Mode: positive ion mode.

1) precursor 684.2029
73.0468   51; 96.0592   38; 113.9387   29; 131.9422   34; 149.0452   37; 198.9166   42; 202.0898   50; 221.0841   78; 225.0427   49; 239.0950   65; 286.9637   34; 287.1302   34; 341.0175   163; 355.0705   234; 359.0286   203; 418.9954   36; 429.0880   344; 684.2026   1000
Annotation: Reads as siloxane background ion. Confidence 0.95. tR 28.7 min. Energy setting: 21.

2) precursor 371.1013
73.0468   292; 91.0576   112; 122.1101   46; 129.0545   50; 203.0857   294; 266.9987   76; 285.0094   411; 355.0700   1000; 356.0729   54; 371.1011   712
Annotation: Reads as siloxane background ion. Confidence 0.95. tR 28.7 min. Energy setting: 21.

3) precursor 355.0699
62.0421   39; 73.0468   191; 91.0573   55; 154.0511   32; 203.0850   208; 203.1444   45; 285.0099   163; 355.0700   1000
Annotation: Reads as siloxane background ion. Confidence 0.95. tR 28.7 min. Energy setting: 21.

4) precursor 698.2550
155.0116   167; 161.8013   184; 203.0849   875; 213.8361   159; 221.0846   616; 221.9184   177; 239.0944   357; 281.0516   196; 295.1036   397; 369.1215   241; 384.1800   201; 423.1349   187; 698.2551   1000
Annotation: Reads as siloxane background ion. A better scan would help confirm this. Confidence 0.93. tR 28.7 min. Energy setting: 21.

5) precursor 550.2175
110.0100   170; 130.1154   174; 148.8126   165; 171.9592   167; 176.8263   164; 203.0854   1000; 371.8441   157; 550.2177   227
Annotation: No formula scored well. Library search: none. tR 28.7 min. Energy setting: 21.

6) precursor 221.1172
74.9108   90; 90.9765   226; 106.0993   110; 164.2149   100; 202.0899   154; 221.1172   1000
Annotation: Tentative composition C13H17O3+. May be an in-source fragment. The spectrum may be mixed. tR 28.7 min. Energy setting: 21.

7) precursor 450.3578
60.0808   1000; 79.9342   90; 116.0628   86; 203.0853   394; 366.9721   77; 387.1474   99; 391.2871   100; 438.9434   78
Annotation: Tentative composition C27H48NO4+. A better scan would help confirm this. Confidence 0.82. tR 28.7 min. Energy setting: 21.
Fragment ions: 60.0808 = C3H10N+

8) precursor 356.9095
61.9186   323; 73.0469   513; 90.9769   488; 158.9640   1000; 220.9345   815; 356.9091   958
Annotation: Reads as inorganic or metal-containing ion. Confidence 0.80. tR 28.7 min. Energy setting: 21.

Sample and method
Organism or sample type: Homo sapiens; human cytomegalovirus
Instrument: Thermo Orbitrap Exploris 240
Sample metadata: time: 72 hours post infection; treatment: HCMV infection with phosphonoacetic acid; material: cultured primary fibroblast cells; strain: primary human foreskin fibroblasts (HFF); dose: 100 ug/mL; method: positive mode, reversed phase C18
Data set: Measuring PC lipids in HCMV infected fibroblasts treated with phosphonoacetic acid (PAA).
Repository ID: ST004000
